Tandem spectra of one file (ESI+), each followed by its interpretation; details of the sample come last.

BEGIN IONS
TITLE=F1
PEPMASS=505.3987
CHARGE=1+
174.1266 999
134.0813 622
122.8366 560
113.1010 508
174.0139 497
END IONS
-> Tentative composition C30H53N2O4+. A better scan would help confirm this. Confidence 0.71. RT = 25.4 min.
Fragment ions: 174.1266 = C12H16N+; 134.0813 = C5H12NO3+

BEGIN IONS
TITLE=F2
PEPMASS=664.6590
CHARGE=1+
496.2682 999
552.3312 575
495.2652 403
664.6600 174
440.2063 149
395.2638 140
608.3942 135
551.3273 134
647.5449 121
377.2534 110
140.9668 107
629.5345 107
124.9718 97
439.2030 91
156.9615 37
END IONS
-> Tentative composition C43H86NO3+. Much of the strong signal is not assigned to this ion. RT = 25.4 min

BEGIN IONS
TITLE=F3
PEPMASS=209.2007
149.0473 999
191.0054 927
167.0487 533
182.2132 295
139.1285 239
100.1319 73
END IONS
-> Composition C13H25N2+; not identified further. A better scan would help confirm this. Much of the strong signal is not assigned to this ion. RT = 25.5 min

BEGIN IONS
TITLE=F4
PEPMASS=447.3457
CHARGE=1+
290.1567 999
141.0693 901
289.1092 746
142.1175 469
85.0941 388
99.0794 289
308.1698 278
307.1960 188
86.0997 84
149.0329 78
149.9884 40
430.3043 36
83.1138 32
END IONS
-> Tentative composition C28H47O4+. Much of the strong signal is not assigned to this ion. RT = 25.6 min

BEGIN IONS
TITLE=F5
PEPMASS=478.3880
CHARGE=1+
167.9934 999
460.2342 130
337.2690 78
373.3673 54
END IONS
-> Tentative composition C29H52NO4+. Much of the strong signal is not assigned to this ion. RT = 25.6 min

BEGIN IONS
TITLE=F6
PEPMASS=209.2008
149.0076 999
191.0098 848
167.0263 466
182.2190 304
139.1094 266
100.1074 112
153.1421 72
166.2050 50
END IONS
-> Composition C13H25N2+; not identified further. A better scan would help confirm this. Much of the strong signal is not assigned to this ion. RT = 25.8 min

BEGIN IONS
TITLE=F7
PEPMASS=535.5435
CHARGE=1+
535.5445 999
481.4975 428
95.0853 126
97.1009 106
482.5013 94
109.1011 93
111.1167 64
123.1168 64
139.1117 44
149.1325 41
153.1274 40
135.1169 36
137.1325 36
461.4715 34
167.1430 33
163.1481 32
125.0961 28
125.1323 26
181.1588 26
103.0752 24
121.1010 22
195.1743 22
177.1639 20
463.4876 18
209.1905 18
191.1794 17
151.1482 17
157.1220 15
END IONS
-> Tentative composition C36H71O2+. A better scan would help confirm this. Confidence 0.85. RT = 25.9 min.
Fragment ions: 535.5445 = C36H71O2+ precursor; 481.4975 = C32H65O2+ loss of C4H6; 463.4876 = C32H63O+ loss of C4H8O; 461.4715 = C32H61O+ loss of C4H10O; 209.1905 = C14H25O+; 195.1743 = C13H23O+; 191.1794 = C14H23+; 181.1588 = C12H21O+; 177.1639 = C13H21+; 167.1430 = C11H19O+; 163.1481 = C12H19+; 153.1274 = C10H17O+; 151.1482 = C11H19+; 149.1325 = C11H17+; 139.1117 = C9H15O+; 137.1325 = C10H17+; 135.1169 = C10H15+; 125.1323 = C9H17+; 125.0961 = C8H13O+; 123.1168 = C9H15+; 121.1010 = C9H13+; 111.1167 = C8H15+; 109.1011 = C8H13+; 103.0752 = C5H11O2+; 97.1009 = C7H13+; 95.0853 = C7H11+
Chance of each structure for C36H70O2 [M+H]+: 0.05 octadecyl octadec-10-enoate, CCCCCCCC=CCCCCCCCCC(=O)OCCCCCCCCCCCCCCCCCC; 0.04 tetradecyl (Z)-docos-13-enoate, CCCCCCCCC=CCCCCCCCCCCCC(=O)OCCCCCCCCCCCCCC; 0.03 [(Z)-docos-13-enyl] tetradecanoate, CCCCCCCCC=CCCCCCCCCCCCCOC(=O)CCCCCCCCCCCCC; 0.88 something else

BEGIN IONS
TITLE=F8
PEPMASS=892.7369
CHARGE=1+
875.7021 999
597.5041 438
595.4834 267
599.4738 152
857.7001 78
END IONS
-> Tentative composition C57H98NO6+. RT = 25.9 min

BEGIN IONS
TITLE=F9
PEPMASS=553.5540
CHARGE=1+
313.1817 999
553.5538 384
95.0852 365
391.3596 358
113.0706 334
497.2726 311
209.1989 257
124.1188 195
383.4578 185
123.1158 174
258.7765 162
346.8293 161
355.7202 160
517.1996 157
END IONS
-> Low-mass fragments fit 113.0706 C5H9N2O+, 95.0852 C7H11+. RT = 25.9 min

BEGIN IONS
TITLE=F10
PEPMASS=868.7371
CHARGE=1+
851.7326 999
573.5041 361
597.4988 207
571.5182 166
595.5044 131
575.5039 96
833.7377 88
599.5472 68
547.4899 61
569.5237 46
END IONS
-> Tentative composition C55H98NO6+. Confidence 0.65. RT = 26.3 min.
Fragment ions: 851.7326 = C55H97NO5+•; 575.5039 = C37H67O4+

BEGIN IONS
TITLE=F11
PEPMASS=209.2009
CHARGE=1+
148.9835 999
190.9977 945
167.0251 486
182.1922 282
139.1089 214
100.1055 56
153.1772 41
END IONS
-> Composition C13H25N2+; not identified further. A better scan would help confirm this. Much of the strong signal is not assigned to this ion. RT = 26.4 min

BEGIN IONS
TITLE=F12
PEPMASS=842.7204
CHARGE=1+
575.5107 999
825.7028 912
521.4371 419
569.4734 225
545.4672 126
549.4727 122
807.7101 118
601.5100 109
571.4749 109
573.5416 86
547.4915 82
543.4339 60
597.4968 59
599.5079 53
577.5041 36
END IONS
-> Composition C53H96NO6+; not identified further. RT = 26.4 min

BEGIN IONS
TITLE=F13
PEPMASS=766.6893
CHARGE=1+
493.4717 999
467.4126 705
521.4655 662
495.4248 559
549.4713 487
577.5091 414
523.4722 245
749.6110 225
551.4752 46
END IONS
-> Composition C47H92NO6+; not identified further. RT = 26.5 min

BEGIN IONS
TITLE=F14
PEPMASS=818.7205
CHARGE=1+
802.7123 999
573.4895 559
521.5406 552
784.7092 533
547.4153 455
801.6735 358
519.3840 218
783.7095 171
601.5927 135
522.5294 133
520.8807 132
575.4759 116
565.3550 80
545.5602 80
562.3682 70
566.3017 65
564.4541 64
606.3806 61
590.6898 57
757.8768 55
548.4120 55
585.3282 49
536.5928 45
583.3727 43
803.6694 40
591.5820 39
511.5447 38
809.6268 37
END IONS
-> Tentative composition C51H96NO6+. RT = 26.5 min

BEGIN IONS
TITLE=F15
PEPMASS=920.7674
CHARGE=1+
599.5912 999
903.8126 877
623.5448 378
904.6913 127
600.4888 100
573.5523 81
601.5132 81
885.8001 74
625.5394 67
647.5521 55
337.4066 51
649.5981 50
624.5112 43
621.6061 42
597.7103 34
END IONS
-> Tentative composition C59H102NO6+. Much of the strong signal is not assigned to this ion. RT = 26.5 min

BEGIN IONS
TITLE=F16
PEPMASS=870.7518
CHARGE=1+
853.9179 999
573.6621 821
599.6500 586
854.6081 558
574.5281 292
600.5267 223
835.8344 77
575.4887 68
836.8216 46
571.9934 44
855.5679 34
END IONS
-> Composition C55H100NO6+; not identified further. A better scan would help confirm this. RT = 26.6 min

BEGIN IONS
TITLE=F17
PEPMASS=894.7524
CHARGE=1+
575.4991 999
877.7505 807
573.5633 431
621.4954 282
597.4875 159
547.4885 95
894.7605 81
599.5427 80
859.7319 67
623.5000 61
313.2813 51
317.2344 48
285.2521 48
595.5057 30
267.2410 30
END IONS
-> Composition C57H100NO6+; not identified further. A better scan would help confirm this. RT = 26.6 min

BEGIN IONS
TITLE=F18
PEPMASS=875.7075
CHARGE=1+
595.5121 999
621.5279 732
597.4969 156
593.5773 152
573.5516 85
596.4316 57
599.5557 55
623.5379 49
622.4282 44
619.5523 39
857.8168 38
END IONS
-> Composition C55H96NaO6+; not identified further. A better scan would help confirm this. RT = 26.7 min

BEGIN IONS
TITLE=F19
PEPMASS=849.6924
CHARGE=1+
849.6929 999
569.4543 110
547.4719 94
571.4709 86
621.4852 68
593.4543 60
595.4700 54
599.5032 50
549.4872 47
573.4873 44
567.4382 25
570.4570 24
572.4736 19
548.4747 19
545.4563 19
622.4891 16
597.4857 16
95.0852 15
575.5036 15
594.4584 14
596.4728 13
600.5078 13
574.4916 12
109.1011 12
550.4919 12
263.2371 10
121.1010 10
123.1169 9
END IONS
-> Tentative composition C53H94NaO6+. RT = 26.7 min.
Fragment ions: 849.6929 = C53H94NaO6+ precursor; 621.4852 = C39H66NaO4+; 593.4543 = C37H62NaO4+; 575.5036 = C37H67O4+; 545.4563 = C35H61O4+; 263.2371 = C18H31O+; 123.1169 = C9H15+; 121.1010 = C9H13+; 109.1011 = C8H13+; 95.0852 = C7H11+

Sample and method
Sample origin: Homo sapiens
Method: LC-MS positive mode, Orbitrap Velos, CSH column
Extract: modified Folch chloroform/methanol
Material: plasma
Title: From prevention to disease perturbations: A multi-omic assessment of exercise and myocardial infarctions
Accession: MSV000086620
